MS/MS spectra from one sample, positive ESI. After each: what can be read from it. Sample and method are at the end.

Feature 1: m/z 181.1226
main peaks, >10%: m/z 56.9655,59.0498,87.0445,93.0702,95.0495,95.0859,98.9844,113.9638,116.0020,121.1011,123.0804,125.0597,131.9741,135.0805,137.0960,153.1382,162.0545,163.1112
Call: By mass alone: 121.1011 C9H13+, 95.0859 C7H11+, 95.0495 C6H7O+, 93.0702 C7H9+, 87.0445 C4H7O2+, 59.0498 C3H7O+. Retention time: 10.2 min.

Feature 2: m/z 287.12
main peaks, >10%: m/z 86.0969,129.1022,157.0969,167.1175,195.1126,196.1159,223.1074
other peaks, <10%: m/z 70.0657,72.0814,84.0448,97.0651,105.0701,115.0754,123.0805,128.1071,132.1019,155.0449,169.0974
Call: By mass alone: 86.0969 C5H12N+, 84.0448 C4H6NO+, 70.0657 C4H8N+. Possible markers: 86.0969 (leucine or isoleucine immonium). Retention time: 10.2 min.

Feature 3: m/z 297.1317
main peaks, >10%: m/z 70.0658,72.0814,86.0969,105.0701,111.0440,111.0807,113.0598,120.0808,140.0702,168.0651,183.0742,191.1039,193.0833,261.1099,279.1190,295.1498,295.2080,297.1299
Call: By mass alone: 120.0808 C8H10N+, 113.0598 C6H9O2+, 111.0807 C7H11O+, 105.0701 C8H9+, 86.0969 C5H12N+, 72.0814 C4H10N+, 70.0658 C4H8N+. Possible markers: 120.0808 (phenylalanine immonium), 86.0969 (leucine or isoleucine immonium), 70.0658 (proline immonium). Retention time: 10.2 min.

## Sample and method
Sample origin: Nostoc punctiforme
Instrument: Q Exactive
Preparation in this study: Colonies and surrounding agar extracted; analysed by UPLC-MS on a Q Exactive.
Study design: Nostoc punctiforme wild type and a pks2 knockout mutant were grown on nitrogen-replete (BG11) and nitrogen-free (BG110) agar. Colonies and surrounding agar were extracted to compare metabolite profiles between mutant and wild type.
This injection: medium: BG110 agar (no nitrogen); extract: colony and surrounding agar; genotype: wild type; strain: ATCC 29133 (PCC 73102)
Title: Nostoc punctiforme ATCC 29133
